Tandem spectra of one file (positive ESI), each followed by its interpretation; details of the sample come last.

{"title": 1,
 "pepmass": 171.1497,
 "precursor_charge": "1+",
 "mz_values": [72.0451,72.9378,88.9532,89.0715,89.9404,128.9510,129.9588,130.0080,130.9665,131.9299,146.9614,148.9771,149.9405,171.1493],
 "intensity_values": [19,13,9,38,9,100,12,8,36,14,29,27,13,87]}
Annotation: Tentative composition C9H19N2O+. This spectrum alone may not be enough to confirm it. Some main peaks are unassigned, so the spectrum may be mixed. Eluted at 443 s.

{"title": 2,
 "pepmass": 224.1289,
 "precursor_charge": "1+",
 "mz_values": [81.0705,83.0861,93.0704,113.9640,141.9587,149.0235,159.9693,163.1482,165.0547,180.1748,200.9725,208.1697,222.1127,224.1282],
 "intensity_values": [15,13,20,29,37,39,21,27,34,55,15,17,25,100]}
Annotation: The ion is C12H18NO3+. A better scan would help confirm this. Some main peaks are unassigned, so the spectrum may be mixed. Eluted at 443 s.

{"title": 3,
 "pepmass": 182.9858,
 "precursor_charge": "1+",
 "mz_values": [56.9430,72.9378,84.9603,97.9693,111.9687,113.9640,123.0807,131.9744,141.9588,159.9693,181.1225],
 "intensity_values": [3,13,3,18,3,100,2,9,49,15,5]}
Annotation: Reads as inorganic or metal-containing ion. Estimated probability 0.80. Eluted at 444 s.

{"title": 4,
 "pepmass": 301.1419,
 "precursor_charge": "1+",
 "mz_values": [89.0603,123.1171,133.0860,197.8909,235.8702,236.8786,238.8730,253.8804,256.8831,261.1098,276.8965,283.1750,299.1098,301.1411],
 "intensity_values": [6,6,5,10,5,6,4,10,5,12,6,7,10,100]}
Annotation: Tentative composition C16H22NaO4+. A better scan would help confirm this. Eluted at 444 s.

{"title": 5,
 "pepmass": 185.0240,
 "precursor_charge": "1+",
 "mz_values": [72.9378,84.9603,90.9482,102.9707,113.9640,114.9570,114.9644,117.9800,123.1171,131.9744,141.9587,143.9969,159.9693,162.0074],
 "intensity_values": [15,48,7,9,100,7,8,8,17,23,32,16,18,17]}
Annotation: Reads as inorganic or metal-containing ion. Estimated probability 0.80. Eluted at 444 s.

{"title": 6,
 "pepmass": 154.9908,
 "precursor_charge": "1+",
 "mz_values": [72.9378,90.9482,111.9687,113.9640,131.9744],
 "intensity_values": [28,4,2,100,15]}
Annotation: Reads as inorganic or metal-containing ion. Estimated probability 0.80. Eluted at 445 s.

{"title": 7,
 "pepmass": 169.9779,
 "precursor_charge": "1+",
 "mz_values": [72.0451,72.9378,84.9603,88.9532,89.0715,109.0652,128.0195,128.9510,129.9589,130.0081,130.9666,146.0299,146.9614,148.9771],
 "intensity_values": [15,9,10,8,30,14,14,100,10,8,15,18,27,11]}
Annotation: Reads as iron adduct ion (FeC4H6N2O2+). Estimated probability 0.97. Eluted at 445 s.

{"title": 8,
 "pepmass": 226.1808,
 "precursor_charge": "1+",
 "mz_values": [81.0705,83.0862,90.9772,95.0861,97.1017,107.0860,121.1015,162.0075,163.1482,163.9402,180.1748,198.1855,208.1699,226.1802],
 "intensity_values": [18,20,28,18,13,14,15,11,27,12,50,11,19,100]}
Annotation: Tentative composition C13H24NO2+. Estimated probability 0.88. Eluted at 446 s.
Annotated peaks: 81.0705: C6H9+ | 83.0862: C6H11+ | 95.0861: C7H11+ | 97.1017: C7H13+ | 107.0860: C8H11+ | 121.1015: C9H13+ | 163.1482: C12H19+ (loss of CH5NO2) | 180.1748: C12H22N+ (loss of CH2O2) | 198.1855: C12H24NO+ (loss of CO) | 208.1699: C13H22NO+ (loss of H2O) | 226.1802: C13H24NO2+ precursor

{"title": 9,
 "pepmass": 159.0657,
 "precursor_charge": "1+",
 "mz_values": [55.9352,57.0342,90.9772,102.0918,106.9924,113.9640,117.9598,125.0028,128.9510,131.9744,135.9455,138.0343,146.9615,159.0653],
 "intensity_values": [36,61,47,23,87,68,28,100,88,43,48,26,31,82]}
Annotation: The ion is C7H11O4+. Possibly formed in the source. Some main peaks are unassigned, so the spectrum may be mixed. Eluted at 446 s.

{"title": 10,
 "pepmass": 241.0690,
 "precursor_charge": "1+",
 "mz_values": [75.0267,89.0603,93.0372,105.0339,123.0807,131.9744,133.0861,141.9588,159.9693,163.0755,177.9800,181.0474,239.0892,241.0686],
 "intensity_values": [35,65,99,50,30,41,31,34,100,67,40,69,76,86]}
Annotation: The ion is C9H14NaO6+. Eluted at 447 s.

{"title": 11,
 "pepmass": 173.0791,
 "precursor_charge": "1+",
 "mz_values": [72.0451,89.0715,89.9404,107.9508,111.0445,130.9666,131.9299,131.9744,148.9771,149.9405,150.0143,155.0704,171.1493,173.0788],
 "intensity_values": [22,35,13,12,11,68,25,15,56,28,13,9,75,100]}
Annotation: Tentative composition C6H14NaO4+. This spectrum alone may not be enough to confirm it. Some main peaks are unassigned, so the spectrum may be mixed. Eluted at 447 s.

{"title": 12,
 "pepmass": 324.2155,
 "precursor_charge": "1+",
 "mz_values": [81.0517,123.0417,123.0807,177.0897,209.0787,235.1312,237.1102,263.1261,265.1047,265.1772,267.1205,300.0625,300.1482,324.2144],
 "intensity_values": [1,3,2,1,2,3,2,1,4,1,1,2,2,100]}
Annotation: By mass alone: 123.0807 C8H11O+. Eluted at 447 s.

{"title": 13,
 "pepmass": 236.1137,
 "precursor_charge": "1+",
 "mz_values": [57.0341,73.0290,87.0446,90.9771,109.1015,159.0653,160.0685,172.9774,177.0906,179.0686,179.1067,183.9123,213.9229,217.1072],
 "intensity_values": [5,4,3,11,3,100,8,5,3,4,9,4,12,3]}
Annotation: [M+NH4]+ of C9H14O6; a weak lead is triacetin, CC(=O)OCC(COC(C)=O)OC(C)=O or something close to it. Estimated probability 0.64. Eluted at 448 s.
Chance of each structure for C9H14O6 [M+NH4]+: triacetin, CC(=O)OCC(COC(C)=O)OC(C)=O: 45% | not listed: 55%
Annotated peaks: 57.0341: C3H5O+ | 73.0290: C3H5O2+ | 159.0653: C7H11O4+ (loss of C2H7NO2)

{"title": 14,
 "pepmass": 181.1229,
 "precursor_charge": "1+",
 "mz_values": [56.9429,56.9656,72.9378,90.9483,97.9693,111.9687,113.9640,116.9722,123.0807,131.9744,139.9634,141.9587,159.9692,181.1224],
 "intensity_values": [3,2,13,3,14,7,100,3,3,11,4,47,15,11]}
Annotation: Reads as inorganic or metal-containing ion. Estimated probability 0.80. Eluted at 448 s.

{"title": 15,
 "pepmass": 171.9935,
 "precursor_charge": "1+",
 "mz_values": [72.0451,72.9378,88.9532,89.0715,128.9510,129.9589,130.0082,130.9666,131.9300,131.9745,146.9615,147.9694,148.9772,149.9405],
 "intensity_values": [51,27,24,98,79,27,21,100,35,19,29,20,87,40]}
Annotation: Reads as iron adduct ion (FeC4H8N2O2+). Estimated probability 0.95. Eluted at 448 s.

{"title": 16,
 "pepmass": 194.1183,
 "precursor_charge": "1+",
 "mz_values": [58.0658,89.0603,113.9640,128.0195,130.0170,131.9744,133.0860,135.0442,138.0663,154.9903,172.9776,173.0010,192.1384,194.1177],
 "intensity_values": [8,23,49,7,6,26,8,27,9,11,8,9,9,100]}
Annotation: Likely formula C11H15NO2 ([M+H]+, ion C11H16NO2+). Eluted at 449 s.

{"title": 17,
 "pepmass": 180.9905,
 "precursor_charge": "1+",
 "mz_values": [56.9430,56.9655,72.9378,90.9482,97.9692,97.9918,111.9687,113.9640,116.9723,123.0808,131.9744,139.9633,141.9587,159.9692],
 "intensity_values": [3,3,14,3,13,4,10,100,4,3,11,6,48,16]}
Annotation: Reads as inorganic or metal-containing ion. Estimated probability 0.80. Eluted at 449 s.

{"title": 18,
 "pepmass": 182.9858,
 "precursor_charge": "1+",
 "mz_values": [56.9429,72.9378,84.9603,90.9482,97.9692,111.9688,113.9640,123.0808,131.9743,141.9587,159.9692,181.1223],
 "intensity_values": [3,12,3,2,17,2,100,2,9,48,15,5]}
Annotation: Reads as inorganic or metal-containing ion. Estimated probability 0.80. Eluted at 449 s.

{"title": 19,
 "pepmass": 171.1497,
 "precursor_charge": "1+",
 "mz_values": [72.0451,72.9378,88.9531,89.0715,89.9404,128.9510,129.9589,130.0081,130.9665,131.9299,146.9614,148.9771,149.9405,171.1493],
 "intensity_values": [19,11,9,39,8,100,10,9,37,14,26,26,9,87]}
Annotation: Tentative composition C9H19N2O+. This spectrum alone may not be enough to confirm it. Some main peaks are unassigned, so the spectrum may be mixed. Eluted at 450 s.

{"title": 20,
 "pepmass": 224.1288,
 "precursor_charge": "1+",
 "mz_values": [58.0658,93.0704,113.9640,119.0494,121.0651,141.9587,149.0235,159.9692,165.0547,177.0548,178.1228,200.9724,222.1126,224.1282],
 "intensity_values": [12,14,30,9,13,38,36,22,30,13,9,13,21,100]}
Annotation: Tentative composition C12H18NO3+. This spectrum alone may not be enough to confirm it. Eluted at 450 s.

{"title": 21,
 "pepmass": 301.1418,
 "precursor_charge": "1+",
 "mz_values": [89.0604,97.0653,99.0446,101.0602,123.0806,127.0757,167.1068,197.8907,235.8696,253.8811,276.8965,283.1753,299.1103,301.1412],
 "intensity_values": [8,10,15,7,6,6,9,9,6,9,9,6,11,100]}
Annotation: Tentative composition C16H22NaO4+. Estimated probability 0.83. Eluted at 450 s.
Chance of each structure for C16H22O4 [M+Na]+: CCCCCCOc1ccc(C(=O)CCC(=O)O)cc1: 29% | 5-oxo-5-(4-pentoxyphenyl)pentanoic acid, CCCCCOc1ccc(C(=O)CCCC(=O)O)cc1: 12% | not listed: 59%
Annotated peaks: 97.0653: C6H9O+ | 99.0446: C5H7O2+ | 101.0602: C5H9O2+ | 123.0806: C8H11O+ | 127.0757: C7H11O2+ | 167.1068: C10H15O2+ | 301.1412: C16H22NaO4+ precursor

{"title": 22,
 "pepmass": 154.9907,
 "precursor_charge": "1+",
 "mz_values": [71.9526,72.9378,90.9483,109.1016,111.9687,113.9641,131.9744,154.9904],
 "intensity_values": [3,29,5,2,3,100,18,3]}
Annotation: Reads as inorganic or metal-containing ion. Estimated probability 0.80. Eluted at 450 s.

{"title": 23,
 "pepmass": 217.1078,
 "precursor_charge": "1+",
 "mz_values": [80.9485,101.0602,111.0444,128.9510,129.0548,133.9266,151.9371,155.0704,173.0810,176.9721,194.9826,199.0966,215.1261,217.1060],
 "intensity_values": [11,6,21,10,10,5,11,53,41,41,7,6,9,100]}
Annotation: Losses from the precursor: H2O to 199.0966. By mass alone: 129.0548 C6H9O3+, 111.0444 C6H7O2+, 101.0602 C5H9O2+. Eluted at 451 s.

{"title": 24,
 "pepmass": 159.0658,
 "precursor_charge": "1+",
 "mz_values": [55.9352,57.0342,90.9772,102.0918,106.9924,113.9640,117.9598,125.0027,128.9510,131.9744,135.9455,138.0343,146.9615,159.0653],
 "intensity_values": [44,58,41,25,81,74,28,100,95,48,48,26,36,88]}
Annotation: The ion is C7H11O4+. Possibly formed in the source. Some main peaks are unassigned, so the spectrum may be mixed. Eluted at 452 s.

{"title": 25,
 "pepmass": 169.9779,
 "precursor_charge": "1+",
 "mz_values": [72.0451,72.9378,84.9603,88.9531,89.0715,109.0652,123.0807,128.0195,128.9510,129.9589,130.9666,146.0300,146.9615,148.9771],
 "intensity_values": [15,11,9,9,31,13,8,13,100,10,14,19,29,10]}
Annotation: Reads as iron adduct ion (FeC4H6N2O2+). Estimated probability 0.97. Eluted at 453 s.

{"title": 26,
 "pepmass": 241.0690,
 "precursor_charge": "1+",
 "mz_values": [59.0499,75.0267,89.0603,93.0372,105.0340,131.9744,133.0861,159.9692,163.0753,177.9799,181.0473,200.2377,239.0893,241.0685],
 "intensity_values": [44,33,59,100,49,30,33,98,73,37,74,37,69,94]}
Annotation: The ion is C9H14NaO6+. Eluted at 453 s.

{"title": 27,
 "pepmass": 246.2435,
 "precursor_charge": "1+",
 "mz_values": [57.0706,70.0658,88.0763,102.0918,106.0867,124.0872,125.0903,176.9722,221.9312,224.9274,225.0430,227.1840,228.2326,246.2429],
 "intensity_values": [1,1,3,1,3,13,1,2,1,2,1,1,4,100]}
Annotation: Tentative composition C14H32NO2+. A better scan would help confirm this. Eluted at 453 s.

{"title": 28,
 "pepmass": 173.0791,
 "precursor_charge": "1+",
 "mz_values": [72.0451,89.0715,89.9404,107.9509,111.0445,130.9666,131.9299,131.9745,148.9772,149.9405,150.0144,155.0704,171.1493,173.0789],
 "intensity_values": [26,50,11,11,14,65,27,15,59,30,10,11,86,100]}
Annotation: Tentative composition C6H14NaO4+. This spectrum alone may not be enough to confirm it. Some main peaks are unassigned, so the spectrum may be mixed. Eluted at 453 s.

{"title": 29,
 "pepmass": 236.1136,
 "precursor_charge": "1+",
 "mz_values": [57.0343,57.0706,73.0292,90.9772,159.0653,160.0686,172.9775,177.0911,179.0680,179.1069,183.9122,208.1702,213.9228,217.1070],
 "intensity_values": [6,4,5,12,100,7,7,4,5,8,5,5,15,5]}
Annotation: [M+NH4]+ of C9H14O6; a weak lead is triacetin, CC(=O)OCC(COC(C)=O)OC(C)=O or something close to it. Estimated probability 0.63. Eluted at 454 s.
Chance of each structure for C9H14O6 [M+NH4]+: triacetin, CC(=O)OCC(COC(C)=O)OC(C)=O: 45% | not listed: 55%
Annotated peaks: 57.0343: C3H5O+ | 73.0292: C3H5O2+ | 159.0653: C7H11O4+ (loss of C2H7NO2)

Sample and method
Acquired on: Q Exactive HF-X
Study design: Interlaboratory comparison of LC-MS analysis of marine dissolved organic matter and algal extracts. Runs are replicate injections of DOM samples and blanks from one lab in positive mode.
Run type: blank
Method: positive mode, MS2, Q Exactive HF-X
Study: DOM Interlab-LCMS 2021 - lab 18
MassIVE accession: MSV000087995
